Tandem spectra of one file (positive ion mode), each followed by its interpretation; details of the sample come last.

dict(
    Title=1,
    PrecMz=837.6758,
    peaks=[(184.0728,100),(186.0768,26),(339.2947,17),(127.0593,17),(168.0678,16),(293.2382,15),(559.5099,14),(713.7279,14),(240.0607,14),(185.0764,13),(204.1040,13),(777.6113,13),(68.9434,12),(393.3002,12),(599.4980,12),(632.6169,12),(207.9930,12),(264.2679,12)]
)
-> Best ion formula, uncertain: C47H95N2NaO6P+. This ion alone may not settle the call. Confidence 0.54. Retention 8.3 min.
Peak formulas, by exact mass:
- 777.6113: C45H87NaO6P+ (loss of C2H8N2)
- 713.7279: C46H94N2NaO+
- 632.6169: C45H78N+
- 240.0607: C5H16NNaO6P+

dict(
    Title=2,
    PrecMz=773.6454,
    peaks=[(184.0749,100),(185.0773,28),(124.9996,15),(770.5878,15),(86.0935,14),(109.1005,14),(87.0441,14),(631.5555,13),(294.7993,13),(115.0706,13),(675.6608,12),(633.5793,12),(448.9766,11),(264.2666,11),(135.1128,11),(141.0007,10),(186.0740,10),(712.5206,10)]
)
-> Low-mass fragments fit 87.0441 C4H7O2+. Retention 9.0 min.

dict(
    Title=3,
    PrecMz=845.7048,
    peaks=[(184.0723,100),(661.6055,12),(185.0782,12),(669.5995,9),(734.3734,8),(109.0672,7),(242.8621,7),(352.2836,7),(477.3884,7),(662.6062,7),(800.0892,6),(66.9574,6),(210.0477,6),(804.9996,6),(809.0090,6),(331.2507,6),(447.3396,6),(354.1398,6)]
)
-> Tentatively the lipid PC O-40:2 (C48H94NO7P, [M+NH4]+). This scan alone may not settle the call. Confidence 0.68. Retention 9.0 min.
Peak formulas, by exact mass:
- 662.6062: C42H80NO4+
- 352.2836: C21H38NO3+
- 184.0723: C5H15NO4P+

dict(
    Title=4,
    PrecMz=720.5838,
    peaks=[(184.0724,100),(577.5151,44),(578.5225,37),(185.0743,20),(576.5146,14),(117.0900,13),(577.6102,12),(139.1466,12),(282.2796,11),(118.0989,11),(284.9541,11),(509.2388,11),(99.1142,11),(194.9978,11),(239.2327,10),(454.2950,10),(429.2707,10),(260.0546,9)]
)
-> Tentatively the lipid PC O-32:0 (C40H82NO7P, [M+H]+). This scan alone may not settle the call. Confidence 0.65. Retention 9.3 min.
Peak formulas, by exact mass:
- 578.5225: C33H73NO4P+
- 576.5146: C33H71NO4P+
- 454.2950: C21H45NO7P+
- 282.2796: C18H36NO+
- 184.0724: C5H15NO4P+
- 117.0900: C6H13O2+

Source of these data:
Acquired on: maXis
Run type: blank
Dataset: CF Strains ASM Media
Repository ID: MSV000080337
